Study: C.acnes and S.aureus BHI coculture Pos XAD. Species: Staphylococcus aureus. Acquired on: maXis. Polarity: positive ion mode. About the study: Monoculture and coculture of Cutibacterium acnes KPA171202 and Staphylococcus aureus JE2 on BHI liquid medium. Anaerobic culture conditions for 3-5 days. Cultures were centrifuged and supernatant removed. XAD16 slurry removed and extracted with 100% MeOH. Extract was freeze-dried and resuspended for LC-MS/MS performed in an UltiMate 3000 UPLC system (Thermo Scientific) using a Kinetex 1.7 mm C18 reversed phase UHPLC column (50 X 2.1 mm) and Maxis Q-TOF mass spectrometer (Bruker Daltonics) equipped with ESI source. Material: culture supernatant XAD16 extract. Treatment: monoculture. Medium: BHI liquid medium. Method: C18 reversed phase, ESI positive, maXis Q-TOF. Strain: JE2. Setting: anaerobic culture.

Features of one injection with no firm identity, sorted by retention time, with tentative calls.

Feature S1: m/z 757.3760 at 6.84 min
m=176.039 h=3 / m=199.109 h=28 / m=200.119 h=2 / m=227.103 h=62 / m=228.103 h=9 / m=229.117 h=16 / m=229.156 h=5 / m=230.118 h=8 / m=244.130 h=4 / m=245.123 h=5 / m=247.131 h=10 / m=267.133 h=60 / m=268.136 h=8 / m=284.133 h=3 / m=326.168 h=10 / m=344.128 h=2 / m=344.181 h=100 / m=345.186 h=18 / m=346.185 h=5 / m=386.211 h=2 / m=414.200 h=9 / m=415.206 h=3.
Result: Tentative composition C37H53N6O11+.
Peaks: 326.168 C10H24N5O7+; 247.131 C11H15N6O+; 245.123 C9H17N4O4+; 244.130 C10H18N3O4+; 229.156 C11H21N2O3+; 227.103 C10H15N2O4+; 199.109 C9H15N2O3+

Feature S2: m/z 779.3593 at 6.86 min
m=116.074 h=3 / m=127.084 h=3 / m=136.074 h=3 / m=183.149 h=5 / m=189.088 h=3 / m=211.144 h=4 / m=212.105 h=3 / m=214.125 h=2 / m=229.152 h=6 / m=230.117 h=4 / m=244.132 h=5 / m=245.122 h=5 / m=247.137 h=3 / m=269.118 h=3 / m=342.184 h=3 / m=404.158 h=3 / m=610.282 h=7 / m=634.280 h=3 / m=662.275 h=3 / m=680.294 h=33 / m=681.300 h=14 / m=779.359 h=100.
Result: Tentative composition C37H52N6NaO11+. Another ion of the same compound would help confirm this.
Peaks: 779.359 C37H52N6NaO11+ precursor; 662.275 C35H40N3O10+; 634.280 C34H40N3O9+; 269.118 C17H17O3+; 247.137 C7H20N4NaO4+; 229.152 C9H22N2NaO3+; 211.144 C11H19N2O2+; 183.149 C10H19N2O+; 136.074 C6H11NNaO+; 127.084 C4H12N2NaO+

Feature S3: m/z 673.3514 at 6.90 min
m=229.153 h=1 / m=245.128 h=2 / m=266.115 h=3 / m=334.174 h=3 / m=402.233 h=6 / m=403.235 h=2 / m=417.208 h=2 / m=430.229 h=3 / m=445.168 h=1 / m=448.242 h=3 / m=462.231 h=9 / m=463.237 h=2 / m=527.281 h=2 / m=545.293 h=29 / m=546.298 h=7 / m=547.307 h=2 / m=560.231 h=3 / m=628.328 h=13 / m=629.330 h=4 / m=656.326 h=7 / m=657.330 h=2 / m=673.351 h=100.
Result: Likely formula C31H50N6O9 ([M+Na]+, ion C31H50N6NaO9+).
Peaks: 673.351 C31H50N6NaO9+ precursor; 656.326 C31H47N5NaO9+; 560.231 C24H35N5NaO9+; 402.233 C15H33N5NaO6+; 245.128 C14H17N2O2+; 229.153 C9H22N2NaO3+

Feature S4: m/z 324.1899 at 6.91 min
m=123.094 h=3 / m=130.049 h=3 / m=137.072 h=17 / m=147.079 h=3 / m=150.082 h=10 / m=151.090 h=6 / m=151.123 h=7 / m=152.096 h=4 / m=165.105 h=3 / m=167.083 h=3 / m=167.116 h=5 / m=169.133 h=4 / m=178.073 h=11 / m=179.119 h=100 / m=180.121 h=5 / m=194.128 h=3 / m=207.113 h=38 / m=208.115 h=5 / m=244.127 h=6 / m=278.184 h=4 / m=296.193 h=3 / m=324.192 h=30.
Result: The ion is C16H26N3O4+. This scan alone may not settle the call.

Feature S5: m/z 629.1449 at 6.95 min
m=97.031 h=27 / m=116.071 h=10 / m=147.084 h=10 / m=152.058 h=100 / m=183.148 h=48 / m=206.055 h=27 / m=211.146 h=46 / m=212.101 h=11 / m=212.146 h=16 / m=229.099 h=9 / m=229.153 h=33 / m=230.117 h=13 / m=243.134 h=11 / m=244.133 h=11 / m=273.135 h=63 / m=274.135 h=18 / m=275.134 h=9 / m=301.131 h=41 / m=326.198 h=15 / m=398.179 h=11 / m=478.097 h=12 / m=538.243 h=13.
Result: Tentative composition C20H26N10O12P+. This scan alone may not settle the call.
Ranked candidates for C20H25N10O12P [M+H]+: 0.24 Nc1nc2c(ncn2C2OC(COP(=O)(O)OC3C(CO)OC(n4cnc5c(=O)[nH]c(N)nc54)C3O)C(O)C2O)c(=O)[nH]1; 0.07 Nc1nc2c(ncn2C2OC(COP(=O)(O)OC3C(O)C(CO)OC3n3cnc4c(=O)[nH]c(N)nc43)C(O)C2O)c(=O)[nH]1; 0.04 Nc1nc2c(ncn2C2OC(COP(=O)(O)OCC3OC(n4cnc5c(=O)[nH]c(N)nc54)C(O)C3O)C(O)C2O)c(=O)[nH]1; 0.65 something else
Peaks: 116.071 C5H10NO2+

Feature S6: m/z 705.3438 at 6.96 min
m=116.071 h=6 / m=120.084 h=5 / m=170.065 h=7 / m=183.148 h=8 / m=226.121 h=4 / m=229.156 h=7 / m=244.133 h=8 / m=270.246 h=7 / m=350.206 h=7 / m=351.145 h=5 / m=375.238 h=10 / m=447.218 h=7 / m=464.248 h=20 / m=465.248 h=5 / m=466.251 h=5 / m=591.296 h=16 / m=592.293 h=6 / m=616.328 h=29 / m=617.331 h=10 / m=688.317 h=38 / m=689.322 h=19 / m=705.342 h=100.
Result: Precursor loses NH3 to 688.317. By mass alone: 116.071 C5H10NO2+. Candidate ion formulas, none certain: C36H53N2O10S+ 0.16. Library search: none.

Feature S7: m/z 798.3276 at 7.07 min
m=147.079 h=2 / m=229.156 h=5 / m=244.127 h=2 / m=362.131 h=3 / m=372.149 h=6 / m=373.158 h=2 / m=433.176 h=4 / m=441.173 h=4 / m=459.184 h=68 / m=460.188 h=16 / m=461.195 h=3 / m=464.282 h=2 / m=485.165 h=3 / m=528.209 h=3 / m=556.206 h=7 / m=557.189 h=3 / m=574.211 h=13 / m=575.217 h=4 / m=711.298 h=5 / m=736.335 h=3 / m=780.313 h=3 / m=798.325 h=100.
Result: Likely formula C35H49N7O13 ([M+Na]+, ion C35H49N7NaO13+). Another ion of the same compound would help confirm this.

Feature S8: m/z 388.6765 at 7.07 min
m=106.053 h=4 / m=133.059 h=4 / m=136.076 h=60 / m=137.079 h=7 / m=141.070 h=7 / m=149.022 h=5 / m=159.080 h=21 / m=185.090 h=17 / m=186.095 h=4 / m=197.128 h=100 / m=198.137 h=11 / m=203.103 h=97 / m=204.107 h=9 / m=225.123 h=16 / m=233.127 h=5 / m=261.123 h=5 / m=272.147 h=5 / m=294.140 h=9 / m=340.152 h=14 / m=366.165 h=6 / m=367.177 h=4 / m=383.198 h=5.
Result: By mass alone: 141.070 C11H9+, 136.076 C8H10NO+. Possible markers: 136.076 (tyrosine immonium). No confident formula. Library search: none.

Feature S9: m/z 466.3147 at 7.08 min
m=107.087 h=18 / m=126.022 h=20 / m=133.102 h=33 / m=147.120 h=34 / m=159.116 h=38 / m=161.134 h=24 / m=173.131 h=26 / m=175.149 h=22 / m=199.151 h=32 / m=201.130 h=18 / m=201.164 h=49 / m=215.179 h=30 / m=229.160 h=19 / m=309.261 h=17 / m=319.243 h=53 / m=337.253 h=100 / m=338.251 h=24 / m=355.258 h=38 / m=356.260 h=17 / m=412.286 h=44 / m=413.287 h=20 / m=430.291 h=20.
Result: [M+H]+ of C26H43NO6; a weak lead is glycocholic acid, CC(CCC(=O)NCC(=O)O)C1CCC2C3C(O)CC4CC(O)CCC4(C)C3CC(O)C12C or something close to it.

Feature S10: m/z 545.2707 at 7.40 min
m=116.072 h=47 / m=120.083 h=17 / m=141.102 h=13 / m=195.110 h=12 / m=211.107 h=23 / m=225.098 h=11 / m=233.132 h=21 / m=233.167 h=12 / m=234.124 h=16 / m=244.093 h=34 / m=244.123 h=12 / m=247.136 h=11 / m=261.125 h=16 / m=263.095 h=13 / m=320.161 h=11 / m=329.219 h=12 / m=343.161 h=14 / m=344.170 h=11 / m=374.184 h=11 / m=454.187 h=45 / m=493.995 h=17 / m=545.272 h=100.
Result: By mass alone: 116.072 C5H10NO2+. No confident formula. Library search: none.

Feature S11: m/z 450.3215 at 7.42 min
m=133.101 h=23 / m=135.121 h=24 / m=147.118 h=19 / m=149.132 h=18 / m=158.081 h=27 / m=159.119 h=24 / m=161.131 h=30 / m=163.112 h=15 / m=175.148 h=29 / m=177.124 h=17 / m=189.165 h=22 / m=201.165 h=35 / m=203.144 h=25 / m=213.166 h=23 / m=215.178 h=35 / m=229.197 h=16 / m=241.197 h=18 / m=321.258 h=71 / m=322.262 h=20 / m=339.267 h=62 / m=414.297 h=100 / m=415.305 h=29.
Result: The ion is C26H44NO5+.

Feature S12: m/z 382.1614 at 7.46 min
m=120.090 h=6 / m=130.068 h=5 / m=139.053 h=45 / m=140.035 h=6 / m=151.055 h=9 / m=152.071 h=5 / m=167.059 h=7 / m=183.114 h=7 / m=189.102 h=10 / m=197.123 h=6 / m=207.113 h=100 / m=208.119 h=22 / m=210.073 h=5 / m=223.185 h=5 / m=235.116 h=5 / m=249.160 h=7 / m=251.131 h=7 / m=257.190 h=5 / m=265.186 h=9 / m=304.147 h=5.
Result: By mass alone: 140.035 C6H6NO3+. Candidate ion formulas, none certain: C18H28N3O2S2+ 0.12. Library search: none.

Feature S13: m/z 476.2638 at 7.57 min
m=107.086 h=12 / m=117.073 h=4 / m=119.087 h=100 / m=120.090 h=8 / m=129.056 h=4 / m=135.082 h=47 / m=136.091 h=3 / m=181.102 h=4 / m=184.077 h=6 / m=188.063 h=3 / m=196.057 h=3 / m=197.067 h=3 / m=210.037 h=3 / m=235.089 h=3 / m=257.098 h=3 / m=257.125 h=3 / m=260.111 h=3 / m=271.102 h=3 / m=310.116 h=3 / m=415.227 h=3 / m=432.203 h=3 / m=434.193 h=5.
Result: Tentative composition C26H38NO7+. This scan alone may not settle the call. Much of the strong signal is not assigned to this ion.

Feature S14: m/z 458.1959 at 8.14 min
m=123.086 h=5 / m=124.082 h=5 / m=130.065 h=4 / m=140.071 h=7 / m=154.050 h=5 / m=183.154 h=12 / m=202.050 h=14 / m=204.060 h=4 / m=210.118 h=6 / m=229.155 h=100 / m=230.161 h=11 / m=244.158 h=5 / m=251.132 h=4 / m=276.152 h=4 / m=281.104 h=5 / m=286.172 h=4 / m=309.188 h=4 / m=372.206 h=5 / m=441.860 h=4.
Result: Tentative composition C20H32N3O7S+.
Peaks: 281.104 C14H17O6+; 276.152 C15H22N3S+; 229.155 C11H21N2O3+; 154.050 C7H8NO3+; 140.071 C7H10NO2+

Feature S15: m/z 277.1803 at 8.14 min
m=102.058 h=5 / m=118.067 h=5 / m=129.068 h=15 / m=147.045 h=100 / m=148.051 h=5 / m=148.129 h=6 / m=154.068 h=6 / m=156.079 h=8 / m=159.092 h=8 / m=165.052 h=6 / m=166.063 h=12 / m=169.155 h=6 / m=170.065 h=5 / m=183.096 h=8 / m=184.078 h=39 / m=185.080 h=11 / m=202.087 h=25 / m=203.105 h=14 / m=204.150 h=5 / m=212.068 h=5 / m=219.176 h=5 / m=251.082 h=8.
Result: Tentative composition C17H25O3+.
Ranked candidates for C17H24O3 [M+H]+: 0.11 octyl (E)-3-(4-hydroxyphenyl)prop-2-enoate, CCCCCCCCOC(=O)C=Cc1ccc(O)cc1; 0.04 2-ethylhexyl 3-(4-hydroxyphenyl)prop-2-enoate, CCCCC(CC)COC(=O)C=Cc1ccc(O)cc1; 0.85 something else
Peaks: 166.063 C9H10O3+•; 147.045 C9H7O2+

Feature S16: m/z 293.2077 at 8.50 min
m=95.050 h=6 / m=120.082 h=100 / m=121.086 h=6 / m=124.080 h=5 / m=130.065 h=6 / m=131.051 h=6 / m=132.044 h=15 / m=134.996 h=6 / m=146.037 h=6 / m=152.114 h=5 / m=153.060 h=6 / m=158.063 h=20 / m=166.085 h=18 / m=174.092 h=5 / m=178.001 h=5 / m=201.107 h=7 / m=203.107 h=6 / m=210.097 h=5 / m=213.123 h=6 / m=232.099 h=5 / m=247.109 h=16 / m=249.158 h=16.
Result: By mass alone: 120.082 C8H10N+. Possible markers: 120.082 (phenylalanine immonium). No confident formula. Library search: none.

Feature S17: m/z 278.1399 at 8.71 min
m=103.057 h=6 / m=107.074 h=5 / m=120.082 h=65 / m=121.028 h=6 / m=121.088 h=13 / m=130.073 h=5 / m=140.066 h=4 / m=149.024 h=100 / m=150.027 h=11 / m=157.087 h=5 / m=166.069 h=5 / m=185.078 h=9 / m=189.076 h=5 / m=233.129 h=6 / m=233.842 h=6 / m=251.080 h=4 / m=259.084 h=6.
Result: Tentative composition C15H20NO4+. This scan alone may not settle the call.
Peaks: 149.024 C8H5O3+; 121.028 C7H5O2+; 120.082 C8H10N+

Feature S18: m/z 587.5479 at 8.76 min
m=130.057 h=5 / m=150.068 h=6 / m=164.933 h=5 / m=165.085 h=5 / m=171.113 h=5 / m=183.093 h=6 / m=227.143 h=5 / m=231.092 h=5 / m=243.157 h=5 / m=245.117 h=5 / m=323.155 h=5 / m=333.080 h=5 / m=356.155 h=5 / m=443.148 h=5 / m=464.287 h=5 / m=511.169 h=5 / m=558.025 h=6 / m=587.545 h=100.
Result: Tentative composition C36H72N2NaO2+. Another ion of the same compound would help confirm this.

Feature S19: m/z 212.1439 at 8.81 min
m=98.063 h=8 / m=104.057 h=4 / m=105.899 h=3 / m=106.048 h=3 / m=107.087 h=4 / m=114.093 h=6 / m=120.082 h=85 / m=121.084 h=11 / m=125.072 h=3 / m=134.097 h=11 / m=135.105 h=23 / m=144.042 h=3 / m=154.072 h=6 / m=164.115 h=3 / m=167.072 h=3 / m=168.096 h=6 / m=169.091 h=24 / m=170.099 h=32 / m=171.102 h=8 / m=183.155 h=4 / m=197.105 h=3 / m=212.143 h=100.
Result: Tentatively N-phenyl-4-propan-2-ylaniline, CC(C)c1ccc(Nc2ccccc2)cc1 (C15H17N, [M+H]+). Likely class: Benzene and substituted derivatives. This scan alone may not settle the call.
Ranked candidates for C15H17N [M+H]+: 0.51 N-phenyl-4-propan-2-ylaniline, CC(C)c1ccc(Nc2ccccc2)cc1; 0.49 something else
Peaks: 212.143 C15H18N+ precursor; 135.105 C9H13N+•; 134.097 C9H12N+; 120.082 C8H10N+

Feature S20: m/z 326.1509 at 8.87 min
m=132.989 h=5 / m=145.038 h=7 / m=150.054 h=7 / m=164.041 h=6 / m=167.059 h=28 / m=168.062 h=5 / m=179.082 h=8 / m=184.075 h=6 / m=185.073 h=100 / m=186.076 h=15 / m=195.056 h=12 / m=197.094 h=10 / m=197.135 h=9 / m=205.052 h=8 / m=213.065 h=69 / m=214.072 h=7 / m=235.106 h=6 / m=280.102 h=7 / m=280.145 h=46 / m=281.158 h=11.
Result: Tentative composition C18H20N3O3+. This scan alone may not settle the call.

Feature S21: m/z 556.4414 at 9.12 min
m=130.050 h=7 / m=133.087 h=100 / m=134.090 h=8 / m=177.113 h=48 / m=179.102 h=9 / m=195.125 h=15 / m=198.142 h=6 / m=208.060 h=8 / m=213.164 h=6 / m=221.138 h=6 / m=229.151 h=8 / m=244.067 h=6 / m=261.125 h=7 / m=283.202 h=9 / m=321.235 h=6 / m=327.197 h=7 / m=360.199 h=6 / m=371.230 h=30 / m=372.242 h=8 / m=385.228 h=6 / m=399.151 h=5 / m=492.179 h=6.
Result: [M+NH4]+ of C28H58O9; a weak lead is Octaethylene glycol monododecyl ether, CCCCCCCCCCCCOCCOCCOCCOCCOCCOCCOCCOCCO or something close to it. Likely class: Organooxygen compounds.
Ranked candidates for C28H58O9 [M+NH4]+: 0.61 Octaethylene glycol monododecyl ether, CCCCCCCCCCCCOCCOCCOCCOCCOCCOCCOCCOCCO; 0.39 something else
Peaks: 371.230 C16H35O9+; 221.138 C10H21O5+; 213.164 C16H21+; 195.125 C11H17NO2+•; 177.113 C8H17O4+; 133.087 C6H13O3+

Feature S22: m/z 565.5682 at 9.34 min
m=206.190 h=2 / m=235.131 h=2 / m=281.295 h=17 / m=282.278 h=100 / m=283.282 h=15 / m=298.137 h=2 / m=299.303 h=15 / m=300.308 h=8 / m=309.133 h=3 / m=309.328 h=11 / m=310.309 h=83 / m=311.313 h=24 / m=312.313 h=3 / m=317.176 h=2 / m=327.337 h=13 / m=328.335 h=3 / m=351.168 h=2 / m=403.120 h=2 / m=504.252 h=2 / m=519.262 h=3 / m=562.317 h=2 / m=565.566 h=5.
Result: Likely N-[2-(hexadecanoylamino)ethyl]octadecanamide, CCCCCCCCCCCCCCCCCC(=O)NCCNC(=O)CCCCCCCCCCCCCCC or a close isomer (C36H72N2O2, [M+H]+).
Ranked candidates for C36H72N2O2 [M+H]+: 0.72 N-[2-(hexadecanoylamino)ethyl]octadecanamide, CCCCCCCCCCCCCCCCCC(=O)NCCNC(=O)CCCCCCCCCCCCCCC; 0.28 something else
Peaks: 565.566 C36H73N2O2+ precursor; 327.337 C20H43N2O+; 310.309 C20H40NO+; 309.328 C20H41N2+; 282.278 C18H36NO+; 281.295 C18H37N2+
